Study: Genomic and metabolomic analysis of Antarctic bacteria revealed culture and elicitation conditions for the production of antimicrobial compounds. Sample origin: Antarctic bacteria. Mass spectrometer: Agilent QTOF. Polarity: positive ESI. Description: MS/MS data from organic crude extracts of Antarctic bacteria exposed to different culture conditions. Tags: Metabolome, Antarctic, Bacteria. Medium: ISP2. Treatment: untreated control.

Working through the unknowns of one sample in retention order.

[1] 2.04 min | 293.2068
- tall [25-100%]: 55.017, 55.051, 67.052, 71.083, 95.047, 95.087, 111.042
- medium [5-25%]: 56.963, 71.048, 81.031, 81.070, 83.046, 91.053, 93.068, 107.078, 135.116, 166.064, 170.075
Best ion formula, uncertain: C18H29O3+. This scan alone may not settle the call.

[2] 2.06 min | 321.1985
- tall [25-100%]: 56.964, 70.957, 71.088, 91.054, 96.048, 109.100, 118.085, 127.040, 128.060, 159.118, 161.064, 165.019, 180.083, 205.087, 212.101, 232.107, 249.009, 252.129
By mass alone: 118.085 C5H12NO2+, 91.054 C7H7+. Formula: undetermined. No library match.

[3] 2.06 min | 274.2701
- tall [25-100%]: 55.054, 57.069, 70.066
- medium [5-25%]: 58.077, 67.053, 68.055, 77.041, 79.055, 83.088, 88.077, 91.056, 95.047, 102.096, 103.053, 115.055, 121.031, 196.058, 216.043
Tentatively Lauryldiethanolamine, CCCCCCCCCCCCN(CCO)CCO or a related isomer (C16H35NO2, [M+H]+). This scan alone may not settle the call.
Structure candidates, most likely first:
  Lauryldiethanolamine, CCCCCCCCCCCCN(CCO)CCO as [M+H]+, p=51%
  Palmitic acid, CCCCCCCCCCCCCCCC(=O)O as [M+NH4]+, p=25%
  none of these, p=24%
Fragment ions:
  m/z 79.055 C6H7+
  m/z 70.066 C4H8N+
  m/z 67.053 C5H7+
  m/z 57.069 C4H9+
  m/z 55.054 C4H7+

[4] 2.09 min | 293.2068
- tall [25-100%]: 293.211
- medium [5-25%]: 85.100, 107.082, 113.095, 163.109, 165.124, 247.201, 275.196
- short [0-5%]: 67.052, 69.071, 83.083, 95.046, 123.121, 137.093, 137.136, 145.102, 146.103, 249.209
The ion is C18H29O3+. This scan alone may not settle the call.

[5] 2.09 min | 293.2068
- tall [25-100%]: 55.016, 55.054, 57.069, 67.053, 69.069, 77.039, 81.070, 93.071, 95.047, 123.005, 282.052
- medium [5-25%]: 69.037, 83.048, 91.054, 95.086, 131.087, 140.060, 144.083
Best ion formula, uncertain: C18H29O3+. This scan alone may not settle the call.
Fragment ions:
  m/z 95.086 C7H11+
  m/z 95.047 C6H7O+
  m/z 91.054 C7H7+
  m/z 83.048 C5H7O+
  m/z 81.070 C6H9+
  m/z 77.039 C6H5+
  m/z 69.069 C5H9+
  m/z 67.053 C5H7+
  m/z 57.069 C4H9+
  m/z 55.054 C4H7+

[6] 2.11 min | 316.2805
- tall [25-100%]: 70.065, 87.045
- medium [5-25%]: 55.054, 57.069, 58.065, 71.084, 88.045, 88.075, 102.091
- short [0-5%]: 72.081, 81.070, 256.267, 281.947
Best ion formula, uncertain: C18H38NO3+. This scan alone may not settle the call.
Fragment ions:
  m/z 102.091 C5H12NO+
  m/z 88.075 C4H10NO+
  m/z 87.045 C4H7O2+
  m/z 71.084 C5H11+
  m/z 70.065 C4H8N+
  m/z 58.065 C3H8N+
  m/z 57.069 C4H9+
  m/z 55.054 C4H7+

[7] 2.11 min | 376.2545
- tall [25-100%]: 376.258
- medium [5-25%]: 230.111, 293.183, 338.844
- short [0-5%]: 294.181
Best ion formula, uncertain: C21H34N3O3+. This scan alone may not settle the call.

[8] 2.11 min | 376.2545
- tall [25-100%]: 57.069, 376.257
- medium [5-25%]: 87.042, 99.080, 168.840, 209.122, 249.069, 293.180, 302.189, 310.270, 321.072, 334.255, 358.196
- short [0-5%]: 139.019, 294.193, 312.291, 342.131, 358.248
Best ion formula, uncertain: C21H34N3O3+. This scan alone may not settle the call.
